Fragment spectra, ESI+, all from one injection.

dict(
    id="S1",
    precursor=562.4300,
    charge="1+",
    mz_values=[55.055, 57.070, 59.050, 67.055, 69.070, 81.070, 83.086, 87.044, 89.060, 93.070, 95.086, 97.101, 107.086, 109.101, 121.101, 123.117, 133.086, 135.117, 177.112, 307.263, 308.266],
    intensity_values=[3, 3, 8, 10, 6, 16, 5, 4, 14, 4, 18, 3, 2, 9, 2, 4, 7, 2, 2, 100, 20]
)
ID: Tentatively CCCCCC=CCC=CCCCCCCCC(=O)OCCOCCOCCOCCOCCOCCO or a related isomer (C30H56O8, [M+NH4]+). RT = 5.1 min.
Peaks: 59.050 = C3H7O+; 67.055 = C5H7+; 69.070 = C5H9+; 81.070 = C6H9+; 83.086 = C6H11+; 95.086 = C7H11+; 109.101 = C8H13+; 307.263 = C20H35O2+
Structure candidates for C30H56O8 [M+NH4]+, most likely first: CCCCCC=CCC=CCCCCCCCC(=O)OCCOCCOCCOCCOCCOCCO 62%; something else 38%

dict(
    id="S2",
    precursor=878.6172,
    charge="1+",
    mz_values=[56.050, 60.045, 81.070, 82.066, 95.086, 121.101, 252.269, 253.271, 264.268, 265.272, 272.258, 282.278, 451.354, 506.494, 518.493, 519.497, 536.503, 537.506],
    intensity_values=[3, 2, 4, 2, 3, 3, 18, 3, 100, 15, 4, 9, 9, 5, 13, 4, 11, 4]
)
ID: Tentatively the lipid Hex2Cer 34:1;O3 (C46H87NO14, [M+H]+). RT = 5.9 min.
Peaks: 252.269 = C17H34N+; 264.268 = C18H34N+; 282.278 = C18H36NO+; 506.494 = C33H64NO2+; 518.493 = C34H64NO2+; 536.503 = C34H66NO3+

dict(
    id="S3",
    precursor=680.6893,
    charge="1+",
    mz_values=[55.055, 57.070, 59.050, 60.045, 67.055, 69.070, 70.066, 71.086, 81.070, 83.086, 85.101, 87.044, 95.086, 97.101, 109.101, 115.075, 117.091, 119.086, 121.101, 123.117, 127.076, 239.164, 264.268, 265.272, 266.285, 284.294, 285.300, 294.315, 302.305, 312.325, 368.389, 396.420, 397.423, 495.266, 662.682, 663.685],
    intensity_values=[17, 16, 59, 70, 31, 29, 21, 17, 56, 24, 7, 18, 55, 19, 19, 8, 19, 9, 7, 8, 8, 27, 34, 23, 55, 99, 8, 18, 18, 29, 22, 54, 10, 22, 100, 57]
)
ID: Tentatively the lipid Cer 44:0;O2 (C44H89NO3, [M+H]+). RT = 6.2 min.
Peaks: 55.055 = C4H7+; 57.070 = C4H9+; 59.050 = C3H7O+; 60.045 = C2H6NO+; 67.055 = C5H7+; 69.070 = C5H9+; 70.066 = C4H8N+; 71.086 = C5H11+; 81.070 = C6H9+; 83.086 = C6H11+; 85.101 = C6H13+; 87.044 = C4H7O2+; 95.086 = C7H11+; 97.101 = C7H13+; 109.101 = C8H13+; 115.075 = C6H11O2+; 117.091 = C6H13O2+; 119.086 = C9H11+; 121.101 = C9H13+; 123.117 = C9H15+; 127.076 = C7H11O2+; 264.268 = C18H34N+; 266.285 = C18H36N+; 284.294 = C18H38NO+; 294.315 = C20H40N+; 302.305 = C18H40NO2+; 312.325 = C20H42NO+; 368.389 = C24H50NO+; 396.420 = C26H54NO+; 662.682 = C44H88NO2+

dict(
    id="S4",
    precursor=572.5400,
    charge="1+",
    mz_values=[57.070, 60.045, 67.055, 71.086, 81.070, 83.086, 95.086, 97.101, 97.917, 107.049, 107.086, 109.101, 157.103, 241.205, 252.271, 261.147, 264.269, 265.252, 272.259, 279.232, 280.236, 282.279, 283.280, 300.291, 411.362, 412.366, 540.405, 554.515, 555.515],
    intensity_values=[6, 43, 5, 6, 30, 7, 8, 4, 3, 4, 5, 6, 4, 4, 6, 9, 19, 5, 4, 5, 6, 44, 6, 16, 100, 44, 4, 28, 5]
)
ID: By mass alone: 109.101 C8H13+, 95.086 C7H11+, 83.086 C6H11+, 81.070 C6H9+, 71.086 C5H11+, 67.055 C5H7+, 60.045 C2H6NO+, 57.070 C4H9+. RT = 6.4 min

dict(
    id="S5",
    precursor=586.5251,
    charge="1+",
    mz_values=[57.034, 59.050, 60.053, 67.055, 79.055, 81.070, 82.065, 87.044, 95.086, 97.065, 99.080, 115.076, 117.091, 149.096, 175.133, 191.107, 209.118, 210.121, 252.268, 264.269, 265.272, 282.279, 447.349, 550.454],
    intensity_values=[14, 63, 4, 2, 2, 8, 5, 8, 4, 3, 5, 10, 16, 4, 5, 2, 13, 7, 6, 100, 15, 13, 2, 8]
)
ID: By mass alone: 87.044 C4H7O2+, 81.070 C6H9+, 59.050 C3H7O+, 57.034 C3H5O+. RT = 6.4 min

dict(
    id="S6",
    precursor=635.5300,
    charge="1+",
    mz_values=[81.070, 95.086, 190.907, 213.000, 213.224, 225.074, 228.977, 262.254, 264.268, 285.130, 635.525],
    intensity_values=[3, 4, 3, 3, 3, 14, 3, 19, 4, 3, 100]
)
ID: By mass alone: 95.086 C7H11+, 81.070 C6H9+. RT = 6.7 min

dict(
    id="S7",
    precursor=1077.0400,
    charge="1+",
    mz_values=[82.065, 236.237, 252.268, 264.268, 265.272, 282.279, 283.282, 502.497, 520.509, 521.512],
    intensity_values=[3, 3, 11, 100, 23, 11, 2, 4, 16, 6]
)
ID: Ion formula probably C68H135N2O6+. The selected precursor is its M+1 isotope peak. RT = 7.0 min

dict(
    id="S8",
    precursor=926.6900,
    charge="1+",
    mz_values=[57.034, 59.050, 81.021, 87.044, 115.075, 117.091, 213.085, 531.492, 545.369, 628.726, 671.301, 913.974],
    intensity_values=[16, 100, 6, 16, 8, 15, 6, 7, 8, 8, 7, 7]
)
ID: By mass alone: 117.091 C6H13O2+, 87.044 C4H7O2+, 59.050 C3H7O+, 57.034 C3H5O+. RT = 7.2 min

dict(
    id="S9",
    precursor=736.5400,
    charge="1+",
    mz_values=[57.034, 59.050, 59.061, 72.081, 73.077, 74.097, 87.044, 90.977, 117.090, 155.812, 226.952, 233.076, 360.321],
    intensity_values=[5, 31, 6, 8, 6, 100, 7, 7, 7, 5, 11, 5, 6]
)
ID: By mass alone: 87.044 C4H7O2+, 74.097 C4H12N+, 73.077 C3H9N2+, 72.081 C4H10N+, 59.061 C2H7N2+, 59.050 C3H7O+, 57.034 C3H5O+. RT = 7.2 min

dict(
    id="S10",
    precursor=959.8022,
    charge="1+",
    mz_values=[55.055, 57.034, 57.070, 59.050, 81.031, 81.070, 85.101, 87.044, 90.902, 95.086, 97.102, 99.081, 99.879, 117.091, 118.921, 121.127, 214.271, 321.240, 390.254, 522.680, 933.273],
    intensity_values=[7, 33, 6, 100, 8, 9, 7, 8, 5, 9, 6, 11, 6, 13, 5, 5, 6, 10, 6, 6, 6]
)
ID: By mass alone: 97.102 C7H13+, 95.086 C7H11+, 87.044 C4H7O2+, 85.101 C6H13+, 81.070 C6H9+, 59.050 C3H7O+, 57.070 C4H9+, 57.034 C3H5O+, 55.055 C4H7+. RT = 7.2 min

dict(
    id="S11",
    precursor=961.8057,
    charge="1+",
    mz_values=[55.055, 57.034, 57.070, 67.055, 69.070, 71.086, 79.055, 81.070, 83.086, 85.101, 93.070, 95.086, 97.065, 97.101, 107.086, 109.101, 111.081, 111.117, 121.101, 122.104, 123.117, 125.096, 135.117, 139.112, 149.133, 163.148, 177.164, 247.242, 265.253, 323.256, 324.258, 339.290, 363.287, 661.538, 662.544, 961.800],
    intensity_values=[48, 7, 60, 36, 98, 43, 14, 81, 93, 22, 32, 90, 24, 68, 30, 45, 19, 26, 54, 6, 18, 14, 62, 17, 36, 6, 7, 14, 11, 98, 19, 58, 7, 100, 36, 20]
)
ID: By mass alone: 163.148 C12H19+, 149.133 C11H17+, 135.117 C10H15+, 123.117 C9H15+, 121.101 C9H13+, 111.117 C8H15+, 109.101 C8H13+, 107.086 C8H11+, 97.101 C7H13+, 97.065 C6H9O+, 95.086 C7H11+, 93.070 C7H9+, 85.101 C6H13+, 83.086 C6H11+, 81.070 C6H9+, 79.055 C6H7+, 71.086 C5H11+, 69.070 C5H9+, 67.055 C5H7+, 57.070 C4H9+, 57.034 C3H5O+, 55.055 C4H7+. RT = 7.4 min

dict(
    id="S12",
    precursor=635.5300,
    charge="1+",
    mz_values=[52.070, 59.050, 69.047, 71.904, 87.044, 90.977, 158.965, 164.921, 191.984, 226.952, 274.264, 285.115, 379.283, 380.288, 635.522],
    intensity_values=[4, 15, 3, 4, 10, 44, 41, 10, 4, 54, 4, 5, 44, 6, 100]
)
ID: Likely inorganic or metal-containing ion. RT = 7.5 min

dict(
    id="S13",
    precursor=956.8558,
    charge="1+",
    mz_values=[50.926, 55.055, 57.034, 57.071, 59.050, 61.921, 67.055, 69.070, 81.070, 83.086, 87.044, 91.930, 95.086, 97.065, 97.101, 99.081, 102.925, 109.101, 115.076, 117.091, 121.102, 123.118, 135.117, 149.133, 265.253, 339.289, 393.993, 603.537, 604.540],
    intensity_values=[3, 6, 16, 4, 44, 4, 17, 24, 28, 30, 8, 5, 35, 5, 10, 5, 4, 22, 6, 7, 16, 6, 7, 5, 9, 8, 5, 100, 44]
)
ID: By mass alone: 149.133 C11H17+, 135.117 C10H15+, 123.118 C9H15+, 121.102 C9H13+, 117.091 C6H13O2+, 115.076 C6H11O2+, 109.101 C8H13+, 97.101 C7H13+, 97.065 C6H9O+, 95.086 C7H11+, 87.044 C4H7O2+, 83.086 C6H11+, 81.070 C6H9+, 69.070 C5H9+, 67.055 C5H7+, 59.050 C3H7O+, 57.034 C3H5O+, 55.055 C4H7+. RT = 7.5 min

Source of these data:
Organism or sample type: Homo sapiens
MS platform: Q Exactive
This injection: time: day 6; method: C18 reverse phase, positive ESI, Q Exactive; extract: ethanol-water (9:1); material: feces
